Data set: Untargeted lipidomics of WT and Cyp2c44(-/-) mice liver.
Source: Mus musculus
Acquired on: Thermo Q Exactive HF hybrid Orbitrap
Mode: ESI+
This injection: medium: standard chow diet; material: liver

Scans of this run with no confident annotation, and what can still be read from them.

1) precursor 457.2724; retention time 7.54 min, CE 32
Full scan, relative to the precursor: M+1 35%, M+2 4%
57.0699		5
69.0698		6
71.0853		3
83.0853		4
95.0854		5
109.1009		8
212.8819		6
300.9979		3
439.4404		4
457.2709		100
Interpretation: Tentatively Diisononyl phthalate, CC(C)CCCCCCOC(=O)c1ccccc1C(=O)OCCCCCCC(C)C or a related isomer (C26H42O4, [M+K]+). Class: Benzene and substituted derivatives. This ion alone may not settle the call.
Peaks: m/z 57.0699 C4H9+ | m/z 69.0698 C5H9+ | m/z 71.0853 C5H11+ | m/z 83.0853 C6H11+ | m/z 95.0854 C7H11+ | m/z 109.1009 C8H13+ | m/z 457.2709 precursor

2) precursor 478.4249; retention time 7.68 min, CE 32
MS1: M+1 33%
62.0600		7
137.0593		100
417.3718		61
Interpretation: Ion formula probably C30H56NO3+.
Peaks: m/z 62.0600 C2H8NO+ | m/z 137.0593 C8H9O2+ | m/z 417.3718 C28H49O2+ (C2H7NO lost)

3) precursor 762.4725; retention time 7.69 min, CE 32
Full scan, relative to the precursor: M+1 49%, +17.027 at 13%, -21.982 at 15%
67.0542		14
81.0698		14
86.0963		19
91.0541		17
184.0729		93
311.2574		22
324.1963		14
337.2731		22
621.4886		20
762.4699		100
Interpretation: Fragments with one fitting formula: 91.0541 C7H7+, 86.0963 C5H12N+, 81.0698 C6H9+, 67.0542 C5H7+. No formula scored well. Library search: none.

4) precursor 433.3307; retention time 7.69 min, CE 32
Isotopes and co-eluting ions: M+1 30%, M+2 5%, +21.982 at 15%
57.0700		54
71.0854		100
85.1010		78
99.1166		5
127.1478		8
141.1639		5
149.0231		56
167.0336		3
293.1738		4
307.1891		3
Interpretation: C27H45O4+; most likely C27H44O4 as [M+H]+. No structure assigned. Class: Benzene and substituted derivatives.
Peaks: m/z 57.0700 C4H9+ | m/z 71.0854 C5H11+ | m/z 85.1010 C6H13+ | m/z 99.1166 C7H15+ | m/z 127.1478 C9H19+ | m/z 141.1639 C10H21+ | m/z 149.0231 C8H5O3+
Chance of each structure for C27H44O4 [M+H]+: CC(C)CCCCCCCOC(=O)c1ccccc1C(=O)OCCCCCCC(C)C: 0.14 | 2-O-decyl 1-O-nonyl benzene-1,2-dicarboxylate, CCCCCCCCCCOC(=O)c1ccccc1C(=O)OCCCCCCCCC: 0.09 | something else: 0.77

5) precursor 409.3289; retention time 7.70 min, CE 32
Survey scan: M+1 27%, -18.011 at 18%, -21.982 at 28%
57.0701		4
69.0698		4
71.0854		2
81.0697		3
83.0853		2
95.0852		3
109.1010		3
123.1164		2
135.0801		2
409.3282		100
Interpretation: Ranked ion formulas (unconfirmed): C25H45O4+ 0.55; C23H46NaO4+ 0.14. Assuming C25H45O4+: fragment formulas: 135.0801 C9H11O+, 109.1010 C8H13+, 95.0852 C7H11+, 83.0853 C6H11+, 81.0697 C6H9+, 71.0854 C5H11+, 69.0698 C5H9+, 57.0701 C4H9+. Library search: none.

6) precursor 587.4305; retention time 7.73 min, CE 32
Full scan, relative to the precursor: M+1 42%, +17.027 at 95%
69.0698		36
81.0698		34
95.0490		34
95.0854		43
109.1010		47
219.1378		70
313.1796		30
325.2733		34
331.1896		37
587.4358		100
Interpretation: Ranked ion formulas (unconfirmed): C36H59O6+ 0.61. The first would be C36H58O6 as [M+H]+. Assuming C36H59O6+: assigned ions: 331.1896 C20H27O4+, 325.2733 C20H37O3+, 313.1796 C20H25O3+, 219.1378 C14H19O2+, 109.1010 C8H13+, 95.0854 C7H11+, 95.0490 C6H7O+, 81.0698 C6H9+, 69.0698 C5H9+. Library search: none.

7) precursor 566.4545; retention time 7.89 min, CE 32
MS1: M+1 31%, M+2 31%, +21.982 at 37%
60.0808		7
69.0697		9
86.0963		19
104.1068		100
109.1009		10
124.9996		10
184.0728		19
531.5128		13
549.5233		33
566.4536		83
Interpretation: Likely the lipid LPC O-22:0 (C30H64NO6P, [M+H]+).
Peaks: m/z 60.0808 C3H10N+ | m/z 69.0697 C5H9+ | m/z 86.0963 C5H12N+ | m/z 104.1068 C5H14NO+ | m/z 109.1009 C8H13+ | m/z 124.9996 C2H6O4P+ | m/z 184.0728 C5H15NO4P+ | m/z 566.4536 precursor

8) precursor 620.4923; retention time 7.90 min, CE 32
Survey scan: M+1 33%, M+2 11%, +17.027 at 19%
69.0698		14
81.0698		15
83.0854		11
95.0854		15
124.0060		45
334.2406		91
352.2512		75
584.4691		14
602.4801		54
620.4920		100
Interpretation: Tentatively Sulfobacin A, CC(C)CCCCCCCCCCCC(O)CC(=O)NC(CS(=O)(=O)O)C(O)CCCCCCCCCCCC(C)C or a related isomer (C34H69NO6S, [M+H]+). Class: Fatty Acyls.
Peaks: m/z 69.0698 C5H9+ | m/z 81.0698 C6H9+ | m/z 83.0854 C6H11+ | m/z 95.0854 C7H11+ | m/z 124.0060 C2H6NO3S+ | m/z 334.2406 C17H36NO3S+ | m/z 352.2512 C17H38NO4S+ | m/z 584.4691 C34H66NO4S+ (2 H2O lost) | m/z 602.4801 C34H68NO5S+ (H2O lost) | m/z 620.4920 precursor
Chance of each structure for C34H69NO6S [M+H]+: Sulfobacin A, CC(C)CCCCCCCCCCCC(O)CC(=O)NC(CS(=O)(=O)O)C(O)CCCCCCCCCCCC(C)C: 0.53 | CCCCCCCCCCCCCCCC(O)C(=O)NC(CS(=O)(=O)O)C(O)CCCCCCCCCCCCCC: 0.09 | something else: 0.38
